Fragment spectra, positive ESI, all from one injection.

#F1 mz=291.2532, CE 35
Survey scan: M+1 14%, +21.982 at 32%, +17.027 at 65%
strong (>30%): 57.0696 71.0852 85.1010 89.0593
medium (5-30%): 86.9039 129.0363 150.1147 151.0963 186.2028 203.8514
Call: Peaks explained: 85.1010 C6H13+, 71.0852 C5H11+, 57.0696 C4H9+. Likely 2-[2-(2-decoxyethoxy)ethoxy]ethanol, CCCCCCCCCCOCCOCCOCCO or a close isomer (C16H34O4, [M+H]+). Likely class: Organooxygen compounds. tR 14.3 min.
Possible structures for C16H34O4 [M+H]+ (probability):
- 2-[2-(2-decoxyethoxy)ethoxy]ethanol, CCCCCCCCCCOCCOCCOCCO 71%
- 2-[2-[2-(8-methylnonoxy)ethoxy]ethoxy]ethanol, CC(C)CCCCCCCOCCOCCOCCO 3%
- none of these 26%

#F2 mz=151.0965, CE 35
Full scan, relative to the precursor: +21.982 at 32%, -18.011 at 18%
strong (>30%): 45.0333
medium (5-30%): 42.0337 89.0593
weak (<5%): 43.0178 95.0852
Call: [M+H]+ of C6H14O4, probably Triethylene glycol, OCCOCCOCCO. Likely class: Organooxygen compounds. tR 14.3 min.
Possible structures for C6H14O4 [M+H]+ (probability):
- Triethylene glycol, OCCOCCOCCO 77%
- none of these 23%

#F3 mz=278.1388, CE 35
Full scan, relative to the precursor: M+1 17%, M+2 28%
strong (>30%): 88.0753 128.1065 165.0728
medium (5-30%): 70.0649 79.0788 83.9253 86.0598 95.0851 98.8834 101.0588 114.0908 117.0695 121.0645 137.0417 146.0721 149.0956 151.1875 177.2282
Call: Ion C15H20NO4+, likely [M+H]+ of C15H19NO4; structure open. Likely class: Carboxylic acids and derivatives. This scan alone may not settle the call. tR 14.3 min.

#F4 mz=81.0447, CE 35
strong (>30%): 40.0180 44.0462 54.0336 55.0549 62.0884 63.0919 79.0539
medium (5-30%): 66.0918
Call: Ion formula C4H5N2+; adduct and structure open. Much of the strong signal is not assigned to this ion. tR 14.3 min.

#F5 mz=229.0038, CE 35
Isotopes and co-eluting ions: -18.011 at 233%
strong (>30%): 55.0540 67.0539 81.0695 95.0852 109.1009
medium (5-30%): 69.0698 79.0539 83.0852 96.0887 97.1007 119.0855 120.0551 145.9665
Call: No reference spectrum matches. No formula scored well. tR 14.3 min.

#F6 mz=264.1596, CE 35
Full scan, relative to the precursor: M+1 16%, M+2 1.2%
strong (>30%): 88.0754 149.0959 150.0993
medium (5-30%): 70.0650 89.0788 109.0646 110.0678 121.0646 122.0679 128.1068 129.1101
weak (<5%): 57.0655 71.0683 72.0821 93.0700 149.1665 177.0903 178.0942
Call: Ion C15H22NO3+, likely [M+H]+ of C15H21NO3; structure open. Much of the strong signal is not assigned to this ion. tR 14.3 min.

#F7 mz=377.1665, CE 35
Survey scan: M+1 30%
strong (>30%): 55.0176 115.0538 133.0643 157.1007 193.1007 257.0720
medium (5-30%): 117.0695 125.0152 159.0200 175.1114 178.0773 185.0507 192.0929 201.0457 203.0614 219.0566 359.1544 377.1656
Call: Peaks explained: 257.0720 C15H14O2P+, 219.0566 C12H12O2P+. Best ion formula, uncertain: C24H26O2P+. tR 14.3 min.

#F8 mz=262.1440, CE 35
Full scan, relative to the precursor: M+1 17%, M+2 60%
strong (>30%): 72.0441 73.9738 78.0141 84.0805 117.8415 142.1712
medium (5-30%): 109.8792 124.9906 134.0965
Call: Best ion formula, uncertain: C15H20NO3+. This scan alone may not settle the call. tR 14.3 min.

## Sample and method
Source: Homo sapiens
Acquired on: Thermo Orbitrap Fusion Lumos Tribrid
Study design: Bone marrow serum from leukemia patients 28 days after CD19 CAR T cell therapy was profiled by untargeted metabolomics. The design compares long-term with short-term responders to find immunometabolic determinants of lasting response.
Run details: material: bone marrow serum; time: day 28 after CAR T infusion; treatment: CD19 CAR T cell therapy; method: HILIC positive; clinical group: leukemia, long-term responder to CD19 CAR T therapy
Dataset: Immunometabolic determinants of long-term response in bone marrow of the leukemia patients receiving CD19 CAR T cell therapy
